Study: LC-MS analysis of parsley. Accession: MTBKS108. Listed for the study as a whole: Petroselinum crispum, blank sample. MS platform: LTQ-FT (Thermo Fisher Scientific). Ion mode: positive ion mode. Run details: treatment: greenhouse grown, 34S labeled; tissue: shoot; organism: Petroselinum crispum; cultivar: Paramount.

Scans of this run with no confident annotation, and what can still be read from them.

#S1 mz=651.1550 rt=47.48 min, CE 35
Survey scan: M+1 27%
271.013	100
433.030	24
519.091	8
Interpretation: Composition C29H31O17+; not identified further. A better scan would help confirm this.

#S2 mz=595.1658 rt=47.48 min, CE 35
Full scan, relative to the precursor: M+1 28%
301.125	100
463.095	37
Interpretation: Composition C27H31O15+; not identified further. A better scan would help confirm this.

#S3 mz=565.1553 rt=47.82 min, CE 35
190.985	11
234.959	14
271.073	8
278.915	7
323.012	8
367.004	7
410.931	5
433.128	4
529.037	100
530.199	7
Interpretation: Ion formula probably C26H29O14+. A better scan would help confirm this. Much of the strong signal is not assigned to this ion. The spectrum may be mixed.

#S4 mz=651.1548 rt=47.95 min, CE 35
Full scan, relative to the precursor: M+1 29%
271.059	100	C15H11O5+
403.064	5	C19H15O10+
519.091	89	C27H19O11+
Interpretation: Composition C29H31O17+; not identified further. A better scan would help confirm this. Confidence 0.98.

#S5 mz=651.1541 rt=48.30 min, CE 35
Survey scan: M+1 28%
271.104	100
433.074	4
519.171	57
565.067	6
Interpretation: Composition C29H31O17+; not identified further. A better scan would help confirm this.

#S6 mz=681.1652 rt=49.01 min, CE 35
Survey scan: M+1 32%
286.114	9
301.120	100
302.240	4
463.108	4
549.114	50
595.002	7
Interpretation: Composition C30H33O18+; not identified further. A better scan would help confirm this.

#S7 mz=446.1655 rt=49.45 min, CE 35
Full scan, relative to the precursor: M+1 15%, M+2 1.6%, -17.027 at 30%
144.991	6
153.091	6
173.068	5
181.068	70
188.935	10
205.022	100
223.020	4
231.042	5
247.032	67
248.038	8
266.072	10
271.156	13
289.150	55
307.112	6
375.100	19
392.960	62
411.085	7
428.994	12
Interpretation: Composition C19H28NO11+; not identified further. A better scan would help confirm this.

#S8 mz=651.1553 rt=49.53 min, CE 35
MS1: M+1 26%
271.096	100	C16H15O4+
433.139	5
519.063	56	C19H19O17+
565.152	6
Interpretation: Composition C29H31O17+; not identified further. A better scan would help confirm this. Confidence 0.98.

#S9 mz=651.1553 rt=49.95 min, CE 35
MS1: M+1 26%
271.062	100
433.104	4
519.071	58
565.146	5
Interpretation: Composition C29H31O17+; not identified further. A better scan would help confirm this.

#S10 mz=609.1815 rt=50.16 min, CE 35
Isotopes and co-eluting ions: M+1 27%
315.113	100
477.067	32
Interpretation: Ion formula probably C28H33O15+. A better scan would help confirm this. Much of the strong signal is not assigned to this ion.

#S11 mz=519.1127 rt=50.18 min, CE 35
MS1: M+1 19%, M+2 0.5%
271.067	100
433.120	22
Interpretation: Ion formula probably C24H23O13+. A better scan would help confirm this.

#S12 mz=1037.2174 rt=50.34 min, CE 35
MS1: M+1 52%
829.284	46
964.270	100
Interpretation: Composition C48H45O26+; not identified further. Another ion of the same compound would help confirm this. Much of the strong signal is not assigned to this ion.

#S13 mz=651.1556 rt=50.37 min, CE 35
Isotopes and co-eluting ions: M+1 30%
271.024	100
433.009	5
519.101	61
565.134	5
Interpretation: C29H31O17+; most likely C29H30O17 as [M+H]+. No structure assigned. A better scan would help confirm this. Confidence 0.77.

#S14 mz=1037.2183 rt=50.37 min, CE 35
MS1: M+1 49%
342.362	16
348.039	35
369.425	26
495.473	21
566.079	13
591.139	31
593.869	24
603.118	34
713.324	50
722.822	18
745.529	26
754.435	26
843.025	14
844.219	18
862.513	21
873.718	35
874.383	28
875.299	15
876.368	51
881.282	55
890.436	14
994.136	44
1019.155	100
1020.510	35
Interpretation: Composition C48H45O26+; not identified further. Another ion of the same compound would help confirm this. Much of the strong signal is not assigned to this ion.

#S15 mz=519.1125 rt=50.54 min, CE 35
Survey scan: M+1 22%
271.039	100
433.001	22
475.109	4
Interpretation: Likely O=C(O)CC(=O)OCC1OC(Oc2cc(O)c3c(=O)cc(-c4ccc(O)cc4)oc3c2)C(O)C(O)C1O or a close isomer (C24H22O13, [M+H]+). A better scan would help confirm this. Confidence 0.78.

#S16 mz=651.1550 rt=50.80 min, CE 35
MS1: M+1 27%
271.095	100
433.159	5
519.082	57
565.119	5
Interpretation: Composition C29H31O17+; not identified further. A better scan would help confirm this.

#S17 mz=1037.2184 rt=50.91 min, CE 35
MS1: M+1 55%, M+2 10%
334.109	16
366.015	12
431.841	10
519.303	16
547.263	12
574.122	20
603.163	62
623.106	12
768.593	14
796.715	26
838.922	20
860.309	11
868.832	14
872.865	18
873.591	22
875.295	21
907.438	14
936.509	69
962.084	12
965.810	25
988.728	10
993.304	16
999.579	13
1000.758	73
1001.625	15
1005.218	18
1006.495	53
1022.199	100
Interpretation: Ion formula probably C48H45O26+. Much of the strong signal is not assigned to this ion.

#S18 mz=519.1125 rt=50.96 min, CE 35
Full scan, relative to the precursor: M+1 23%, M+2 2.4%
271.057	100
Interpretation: Composition C24H23O13+; not identified further. A better scan would help confirm this.

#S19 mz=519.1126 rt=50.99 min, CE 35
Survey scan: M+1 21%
271.067	100	C8H15O10+
Interpretation: Likely O=C(O)CC(=O)OCC1OC(Oc2cc(O)c3c(=O)cc(-c4ccc(O)cc4)oc3c2)C(O)C(O)C1O or a close isomer (C24H22O13, [M+H]+). A better scan would help confirm this. Confidence 0.78.
